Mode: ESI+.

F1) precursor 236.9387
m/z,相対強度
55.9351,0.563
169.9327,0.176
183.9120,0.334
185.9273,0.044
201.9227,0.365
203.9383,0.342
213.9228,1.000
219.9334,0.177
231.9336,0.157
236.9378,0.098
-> Reads as inorganic or metal-containing ion. Eluted at 8.6 min.

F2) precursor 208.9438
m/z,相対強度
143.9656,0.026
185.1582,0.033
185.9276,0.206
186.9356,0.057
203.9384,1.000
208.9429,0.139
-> Reads as inorganic or metal-containing ion. Eluted at 8.6 min.

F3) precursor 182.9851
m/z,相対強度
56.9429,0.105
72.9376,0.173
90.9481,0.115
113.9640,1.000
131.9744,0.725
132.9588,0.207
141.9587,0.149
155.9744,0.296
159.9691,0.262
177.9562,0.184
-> Reads as inorganic or metal-containing ion. Eluted at 8.6 min.

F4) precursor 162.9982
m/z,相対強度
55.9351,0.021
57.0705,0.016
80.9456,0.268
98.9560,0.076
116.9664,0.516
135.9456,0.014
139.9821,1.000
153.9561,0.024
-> Reads as inorganic or metal-containing ion. Eluted at 8.6 min.

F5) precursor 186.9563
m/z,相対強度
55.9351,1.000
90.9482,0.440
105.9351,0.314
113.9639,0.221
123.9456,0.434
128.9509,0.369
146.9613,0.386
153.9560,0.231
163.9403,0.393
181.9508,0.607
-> Reads as inorganic or metal-containing ion. Eluted at 8.6 min.

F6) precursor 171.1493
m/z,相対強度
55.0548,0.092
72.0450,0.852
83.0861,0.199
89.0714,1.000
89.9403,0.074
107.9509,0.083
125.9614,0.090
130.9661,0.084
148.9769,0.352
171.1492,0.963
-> Peaks explained: 89.0714 C3H9N2O+, 72.0450 C3H6NO+. Likely formula C9H18N2O ([M+H]+, ion C9H19N2O+). Eluted at 8.6 min.
Chance of each structure for C9H18N2O [M+H]+: 3-Cyclohexyl-1,1-dimethylurea, CN(C)C(=O)NC1CCCCC1, p=0.49; other, p=0.51

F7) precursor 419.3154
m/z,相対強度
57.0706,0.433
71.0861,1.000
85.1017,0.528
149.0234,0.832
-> Fragment formulas: 149.0234 C8H5O3+, 85.1017 C6H13+, 71.0861 C5H11+, 57.0706 C4H9+. Likely formula C26H42O4 ([M+H]+, ion C26H43O4+). Likely class: Benzene and substituted derivatives. Eluted at 8.7 min.
Chance of each structure for C26H42O4 [M+H]+: Diisononyl phthalate, CC(C)CCCCCCOC(=O)c1ccccc1C(=O)OCCCCCCC(C)C, p=0.30; Bis(3,5,5-trimethylhexyl) phthalate, CC(CCOC(=O)c1ccccc1C(=O)OCCC(C)CC(C)(C)C)CC(C)(C)C, p=0.05; bis(2,4-dimethylheptyl) benzene-1,2-dicarboxylate, CCCC(C)CC(C)COC(=O)c1ccccc1C(=O)OCC(C)CC(C)CCC, p=0.03; other, p=0.62

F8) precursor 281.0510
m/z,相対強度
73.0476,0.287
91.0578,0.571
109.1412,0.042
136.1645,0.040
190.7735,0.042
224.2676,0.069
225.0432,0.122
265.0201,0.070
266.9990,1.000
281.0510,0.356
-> Reads as siloxane background ion. Eluted at 8.7 min.

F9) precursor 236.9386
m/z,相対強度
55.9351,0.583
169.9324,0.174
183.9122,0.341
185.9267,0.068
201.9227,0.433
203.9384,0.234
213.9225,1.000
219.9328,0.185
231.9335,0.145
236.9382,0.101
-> Reads as inorganic or metal-containing ion. Eluted at 8.7 min.

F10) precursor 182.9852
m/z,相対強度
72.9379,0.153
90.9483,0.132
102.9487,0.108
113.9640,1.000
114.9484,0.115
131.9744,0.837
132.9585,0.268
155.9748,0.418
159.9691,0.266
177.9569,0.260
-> Reads as inorganic or metal-containing ion. Eluted at 8.7 min.

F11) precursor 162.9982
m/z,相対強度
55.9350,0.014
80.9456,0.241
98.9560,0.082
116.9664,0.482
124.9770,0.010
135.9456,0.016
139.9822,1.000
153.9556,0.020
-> Reads as inorganic or metal-containing ion. Eluted at 8.7 min.

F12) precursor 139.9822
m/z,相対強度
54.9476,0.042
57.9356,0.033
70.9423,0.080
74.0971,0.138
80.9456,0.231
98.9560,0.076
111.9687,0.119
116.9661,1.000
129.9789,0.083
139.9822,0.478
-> Reads as inorganic or metal-containing ion. Eluted at 8.7 min.

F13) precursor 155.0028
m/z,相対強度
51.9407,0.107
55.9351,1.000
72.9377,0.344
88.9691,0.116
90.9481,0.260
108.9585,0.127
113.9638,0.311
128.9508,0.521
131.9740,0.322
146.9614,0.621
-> Reads as inorganic or metal-containing ion. Eluted at 8.7 min.

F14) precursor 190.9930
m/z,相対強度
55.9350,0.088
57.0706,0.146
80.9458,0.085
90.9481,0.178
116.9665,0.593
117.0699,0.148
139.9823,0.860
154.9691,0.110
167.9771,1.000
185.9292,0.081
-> Reads as inorganic or metal-containing ion. Eluted at 8.7 min.

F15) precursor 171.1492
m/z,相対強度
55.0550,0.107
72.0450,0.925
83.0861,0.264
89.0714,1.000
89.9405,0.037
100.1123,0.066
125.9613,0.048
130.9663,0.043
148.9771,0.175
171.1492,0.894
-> Fragments: 89.0714 C3H9N2O+, 72.0450 C3H6NO+. Likely formula C9H18N2O ([M+H]+, ion C9H19N2O+). Eluted at 8.7 min.
Chance of each structure for C9H18N2O [M+H]+: 3-Cyclohexyl-1,1-dimethylurea, CN(C)C(=O)NC1CCCCC1, p=0.28; other, p=0.72

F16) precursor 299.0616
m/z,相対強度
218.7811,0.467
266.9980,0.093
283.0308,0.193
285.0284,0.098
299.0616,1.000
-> Tentative composition C12H16N2O3PS+. This scan alone may not settle the call. Eluted at 8.7 min.

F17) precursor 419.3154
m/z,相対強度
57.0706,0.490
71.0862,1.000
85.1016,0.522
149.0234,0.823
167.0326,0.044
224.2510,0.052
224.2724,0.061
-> Fragment formulas: 149.0234 C8H5O3+, 85.1016 C6H13+, 71.0862 C5H11+, 57.0706 C4H9+. Likely formula C26H42O4 ([M+H]+, ion C26H43O4+). Eluted at 8.7 min.
Chance of each structure for C26H42O4 [M+H]+: Diisononyl phthalate, CC(C)CCCCCCOC(=O)c1ccccc1C(=O)OCCCCCCC(C)C, p=0.30; Bis(3,5,5-trimethylhexyl) phthalate, CC(CCOC(=O)c1ccccc1C(=O)OCCC(C)CC(C)(C)C)CC(C)(C)C, p=0.05; bis(2,4-dimethylheptyl) benzene-1,2-dicarboxylate, CCCC(C)CC(C)COC(=O)c1ccccc1C(=O)OCC(C)CC(C)CCC, p=0.03; other, p=0.62

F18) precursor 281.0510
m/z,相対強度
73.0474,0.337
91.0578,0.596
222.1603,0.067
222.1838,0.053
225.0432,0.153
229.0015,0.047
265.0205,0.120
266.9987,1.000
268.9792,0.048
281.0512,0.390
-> Reads as siloxane background ion. Eluted at 8.7 min.

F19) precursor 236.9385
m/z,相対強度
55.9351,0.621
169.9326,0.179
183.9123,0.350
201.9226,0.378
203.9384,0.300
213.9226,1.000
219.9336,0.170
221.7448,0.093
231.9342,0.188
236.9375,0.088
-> Reads as inorganic or metal-containing ion. Eluted at 8.7 min.

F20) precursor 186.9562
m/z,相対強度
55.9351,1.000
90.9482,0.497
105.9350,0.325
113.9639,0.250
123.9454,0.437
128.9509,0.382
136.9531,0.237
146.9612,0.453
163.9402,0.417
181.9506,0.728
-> Reads as inorganic or metal-containing ion. Eluted at 8.8 min.

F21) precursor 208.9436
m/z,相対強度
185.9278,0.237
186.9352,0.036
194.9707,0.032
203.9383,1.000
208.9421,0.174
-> Reads as inorganic or metal-containing ion. Eluted at 8.8 min.

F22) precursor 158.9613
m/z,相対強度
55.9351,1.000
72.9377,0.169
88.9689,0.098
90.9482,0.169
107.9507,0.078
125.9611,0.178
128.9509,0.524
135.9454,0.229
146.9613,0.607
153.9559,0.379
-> Reads as inorganic or metal-containing ion. Eluted at 8.8 min.

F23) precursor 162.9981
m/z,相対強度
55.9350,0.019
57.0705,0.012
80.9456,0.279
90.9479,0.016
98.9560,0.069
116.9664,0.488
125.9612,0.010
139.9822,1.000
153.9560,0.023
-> Reads as inorganic or metal-containing ion. Eluted at 8.8 min.

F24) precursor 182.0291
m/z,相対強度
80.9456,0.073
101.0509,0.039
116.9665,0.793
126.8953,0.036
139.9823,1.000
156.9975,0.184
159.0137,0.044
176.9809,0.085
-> Reads as inorganic or metal-containing ion. Eluted at 8.8 min.

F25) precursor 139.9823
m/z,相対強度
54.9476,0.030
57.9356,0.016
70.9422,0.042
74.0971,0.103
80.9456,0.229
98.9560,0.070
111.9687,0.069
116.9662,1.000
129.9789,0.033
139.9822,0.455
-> Reads as inorganic or metal-containing ion. Eluted at 8.8 min.

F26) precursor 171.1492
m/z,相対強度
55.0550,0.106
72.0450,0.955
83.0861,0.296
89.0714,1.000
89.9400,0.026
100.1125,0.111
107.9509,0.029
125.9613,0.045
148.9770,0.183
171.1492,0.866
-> Fragment formulas: 89.0714 C3H9N2O+, 72.0450 C3H6NO+. Likely formula C9H18N2O ([M+H]+, ion C9H19N2O+). Eluted at 8.8 min.
Chance of each structure for C9H18N2O [M+H]+: 3-Cyclohexyl-1,1-dimethylurea, CN(C)C(=O)NC1CCCCC1, p=0.28; other, p=0.72

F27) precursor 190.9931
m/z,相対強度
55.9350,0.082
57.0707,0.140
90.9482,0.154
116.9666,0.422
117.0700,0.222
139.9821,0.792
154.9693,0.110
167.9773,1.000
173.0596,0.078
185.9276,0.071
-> Reads as inorganic or metal-containing ion. Eluted at 8.8 min.

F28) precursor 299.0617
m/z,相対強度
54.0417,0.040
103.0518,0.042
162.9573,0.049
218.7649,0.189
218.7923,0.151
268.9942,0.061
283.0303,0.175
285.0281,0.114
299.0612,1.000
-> Tentative composition C12H16N2O3PS+. This scan alone may not settle the call. Eluted at 8.8 min.

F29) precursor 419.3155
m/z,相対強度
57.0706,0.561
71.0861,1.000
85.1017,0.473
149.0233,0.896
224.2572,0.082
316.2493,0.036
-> Likely formula C26H42O4 ([M+H]+, ion C26H43O4+). Likely class: Benzene and substituted derivatives. Eluted at 8.8 min.
Chance of each structure for C26H42O4 [M+H]+: Diisononyl phthalate, CC(C)CCCCCCOC(=O)c1ccccc1C(=O)OCCCCCCC(C)C, p=0.30; Bis(3,5,5-trimethylhexyl) phthalate, CC(CCOC(=O)c1ccccc1C(=O)OCCC(C)CC(C)(C)C)CC(C)(C)C, p=0.05; bis(2,4-dimethylheptyl) benzene-1,2-dicarboxylate, CCCC(C)CC(C)COC(=O)c1ccccc1C(=O)OCC(C)CC(C)CCC, p=0.03; other, p=0.62

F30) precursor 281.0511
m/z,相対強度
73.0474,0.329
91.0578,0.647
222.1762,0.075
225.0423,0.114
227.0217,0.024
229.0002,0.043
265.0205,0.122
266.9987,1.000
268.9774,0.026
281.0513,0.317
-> Reads as siloxane background ion. Eluted at 8.8 min.

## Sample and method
Listed for the study as a whole: Botrytis cinerea, Bacillus subtilis
Mass spectrometer: Q Exactive HF
Method: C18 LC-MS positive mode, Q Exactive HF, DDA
Project: Botrytis-Bacillus - Interaction
Tags: Biofilm, microbial ecology, Un-targeted Metabolomics
